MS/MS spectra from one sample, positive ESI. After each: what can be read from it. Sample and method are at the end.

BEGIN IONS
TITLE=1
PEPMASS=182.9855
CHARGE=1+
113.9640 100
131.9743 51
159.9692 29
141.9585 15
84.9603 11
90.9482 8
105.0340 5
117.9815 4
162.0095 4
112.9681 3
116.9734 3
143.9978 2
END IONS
Likely inorganic or metal-containing ion. Estimated probability 0.80. Retention time: 3.4 min.

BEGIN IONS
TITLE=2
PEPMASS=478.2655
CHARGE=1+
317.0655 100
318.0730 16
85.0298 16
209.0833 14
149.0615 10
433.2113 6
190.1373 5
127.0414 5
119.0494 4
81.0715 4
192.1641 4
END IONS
Tentative composition C22H40NO10+. A better scan would help confirm this. Some main peaks are unassigned, so the spectrum may be mixed. Retention time: 3.2 min.

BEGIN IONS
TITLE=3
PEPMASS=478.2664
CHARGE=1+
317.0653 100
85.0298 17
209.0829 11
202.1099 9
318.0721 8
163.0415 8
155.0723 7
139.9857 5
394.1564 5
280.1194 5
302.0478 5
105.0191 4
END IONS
Tentative composition C22H40NO10+. A better scan would help confirm this. Some main peaks are unassigned, so the spectrum may be mixed. Retention time: 3.3 min.

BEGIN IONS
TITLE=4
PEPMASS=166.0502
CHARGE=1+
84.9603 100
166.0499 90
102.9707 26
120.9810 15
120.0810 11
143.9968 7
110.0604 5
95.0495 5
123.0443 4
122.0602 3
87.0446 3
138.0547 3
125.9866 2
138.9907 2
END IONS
Likely calcium adduct ion: CaC2H12N3O3+. Estimated probability 0.59. Retention time: 3.2 min.

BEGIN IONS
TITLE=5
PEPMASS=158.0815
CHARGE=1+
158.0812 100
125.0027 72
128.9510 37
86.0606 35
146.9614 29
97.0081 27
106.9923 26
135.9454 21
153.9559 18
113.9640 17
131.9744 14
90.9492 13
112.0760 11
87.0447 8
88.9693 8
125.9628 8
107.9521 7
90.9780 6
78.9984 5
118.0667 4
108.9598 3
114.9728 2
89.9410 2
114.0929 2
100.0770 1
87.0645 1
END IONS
The ion is C7H12NO3+. Another ion of the same compound would help confirm this. Some main peaks are unassigned, so the spectrum may be mixed. Retention time: 3.2 min.

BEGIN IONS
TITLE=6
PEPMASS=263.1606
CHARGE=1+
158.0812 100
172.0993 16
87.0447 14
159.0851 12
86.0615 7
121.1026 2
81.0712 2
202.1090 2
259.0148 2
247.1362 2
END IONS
Tentative composition C11H23N2O5+. Estimated probability 0.80. Retention time: 3.2 min.
Peak assignments: 172.0993 C11H12N2+• | 158.0812 C7H12NO3+ | 87.0447 C4H7O2+
Structure candidates, most likely first: NCCOCCOCCNC(=O)CCCC(=O)O as [M+H]+ 6% | 2-(butanoylamino)-5-ethoxy-5-oxopentanoic acid, CCCC(=O)NC(CCC(=O)OCC)C(=O)O as [M+NH4]+ 6% | none of these 88%

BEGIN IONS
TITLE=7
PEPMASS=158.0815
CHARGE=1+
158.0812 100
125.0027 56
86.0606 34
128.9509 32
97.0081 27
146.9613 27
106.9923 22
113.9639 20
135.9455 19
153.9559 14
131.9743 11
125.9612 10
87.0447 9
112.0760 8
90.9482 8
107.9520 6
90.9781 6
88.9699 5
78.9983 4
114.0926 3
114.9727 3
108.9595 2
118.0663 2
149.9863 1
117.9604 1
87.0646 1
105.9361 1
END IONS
The ion is C7H12NO3+. Another ion of the same compound would help confirm this. Some main peaks are unassigned, so the spectrum may be mixed. Retention time: 3.4 min.

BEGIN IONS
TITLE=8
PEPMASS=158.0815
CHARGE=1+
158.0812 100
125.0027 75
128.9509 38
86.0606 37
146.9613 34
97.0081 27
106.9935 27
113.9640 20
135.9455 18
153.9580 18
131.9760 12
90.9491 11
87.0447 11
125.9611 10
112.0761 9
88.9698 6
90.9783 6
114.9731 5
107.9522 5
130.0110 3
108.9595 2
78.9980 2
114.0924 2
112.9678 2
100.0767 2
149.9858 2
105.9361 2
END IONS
The ion is C7H12NO3+. Another ion of the same compound would help confirm this. Some main peaks are unassigned, so the spectrum may be mixed. Retention time: 3.3 min.

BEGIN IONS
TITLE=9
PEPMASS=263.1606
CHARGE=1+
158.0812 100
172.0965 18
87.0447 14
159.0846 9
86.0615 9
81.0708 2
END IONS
Tentative composition C11H23N2O5+. Estimated probability 0.80. Retention time: 3.3 min.
Peak assignments: 172.0965 C8H14NO3+ (loss of C3H9NO2) | 158.0812 C7H12NO3+ | 87.0447 C4H7O2+
Structure candidates, most likely first: NCCOCCOCCNC(=O)CCCC(=O)O as [M+H]+ 6% | 2-(butanoylamino)-5-ethoxy-5-oxopentanoic acid, CCCC(=O)NC(CCC(=O)OCC)C(=O)O as [M+NH4]+ 6% | none of these 88%

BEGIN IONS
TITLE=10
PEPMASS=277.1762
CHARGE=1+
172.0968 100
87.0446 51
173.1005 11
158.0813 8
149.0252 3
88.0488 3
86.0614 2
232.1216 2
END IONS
Tentative composition C12H25N2O5+. Estimated probability 0.90. Retention time: 3.4 min.
Peak assignments: 172.0968 C8H14NO3+ | 158.0813 C7H12NO3+ | 87.0446 C4H7O2+

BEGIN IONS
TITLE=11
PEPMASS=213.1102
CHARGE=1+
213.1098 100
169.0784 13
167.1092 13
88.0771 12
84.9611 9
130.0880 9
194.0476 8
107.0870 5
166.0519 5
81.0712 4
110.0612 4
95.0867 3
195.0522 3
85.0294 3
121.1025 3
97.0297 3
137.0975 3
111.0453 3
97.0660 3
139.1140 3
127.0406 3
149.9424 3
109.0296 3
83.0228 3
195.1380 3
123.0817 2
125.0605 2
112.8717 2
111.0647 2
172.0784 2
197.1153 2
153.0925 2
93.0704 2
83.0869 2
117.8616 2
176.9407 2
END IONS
The ion is C9H18NaO4+. Another ion of the same compound would help confirm this. Retention time: 3.3 min.

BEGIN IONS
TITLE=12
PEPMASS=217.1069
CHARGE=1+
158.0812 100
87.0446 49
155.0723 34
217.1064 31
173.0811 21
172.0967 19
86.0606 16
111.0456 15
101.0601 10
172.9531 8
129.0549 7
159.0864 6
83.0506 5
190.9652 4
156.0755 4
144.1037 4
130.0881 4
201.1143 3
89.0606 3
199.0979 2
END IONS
Tentative composition C9H14N4NaO+. This spectrum alone may not be enough to confirm it. Estimated probability 0.61. Retention time: 3.2 min.
Peak assignments: 217.1064 precursor | 173.0811 C7H10N4Na+ (loss of C2H4O) | 158.0812 C8H11N2Na+• | 86.0606 C4H8NO+
Structure candidates for C9H14N4O [M+Na]+, most likely first: Azimexon, CC(C)(N1CC1C#N)N1CC1C(N)=O 42% | none of these 58%

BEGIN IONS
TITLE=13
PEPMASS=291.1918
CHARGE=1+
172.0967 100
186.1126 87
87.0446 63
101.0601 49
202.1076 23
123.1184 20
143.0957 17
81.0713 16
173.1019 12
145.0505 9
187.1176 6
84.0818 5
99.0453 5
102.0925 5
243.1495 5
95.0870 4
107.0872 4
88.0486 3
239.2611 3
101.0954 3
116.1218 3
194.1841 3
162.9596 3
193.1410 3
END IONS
Tentative formulas, best first: C13H27N2O5+ (score 0.32, explains 57%). Small ions: 101.0601 C5H9O2+, 87.0446 C4H7O2+. Retention time: 3.4 min.

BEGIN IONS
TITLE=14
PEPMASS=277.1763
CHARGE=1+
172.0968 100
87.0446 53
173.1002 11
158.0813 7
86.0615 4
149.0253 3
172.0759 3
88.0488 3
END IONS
Tentative composition C12H25N2O5+. Estimated probability 0.90. Retention time: 3.2 min.
Peak assignments: 172.0968 C8H14NO3+ | 158.0813 C7H12NO3+ | 87.0446 C4H7O2+

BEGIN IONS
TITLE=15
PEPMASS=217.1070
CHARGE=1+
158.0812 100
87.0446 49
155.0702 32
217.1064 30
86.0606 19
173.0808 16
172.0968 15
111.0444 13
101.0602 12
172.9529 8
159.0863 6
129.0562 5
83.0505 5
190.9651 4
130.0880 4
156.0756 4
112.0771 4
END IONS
Tentative composition C9H14N4NaO+. This spectrum alone may not be enough to confirm it. Estimated probability 0.63. Retention time: 3.4 min.
Peak assignments: 217.1064 precursor | 173.0808 C7H10N4Na+ (loss of C2H4O) | 158.0812 C8H11N2Na+• | 86.0606 C4H8NO+
Structure candidates for C9H14N4O [M+Na]+, most likely first: Azimexon, CC(C)(N1CC1C#N)N1CC1C(N)=O 42% | none of these 58%

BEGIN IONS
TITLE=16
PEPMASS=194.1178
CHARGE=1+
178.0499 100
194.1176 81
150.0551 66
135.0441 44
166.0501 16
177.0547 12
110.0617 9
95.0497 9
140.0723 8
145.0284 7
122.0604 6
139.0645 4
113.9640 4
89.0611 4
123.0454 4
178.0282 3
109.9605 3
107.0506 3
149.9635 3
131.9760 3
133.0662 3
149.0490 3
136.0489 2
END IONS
Tentative composition C11H16NO2+. Retention time: 3.3 min.

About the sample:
Source: Zea mays
Acquired on: Q-Exactive
Health: healthy
Method: Q-Exactive LC-MS/MS
Study: 3D-Maize I
Tags: Maize, Metabolomics, LC-MS/MS
Repository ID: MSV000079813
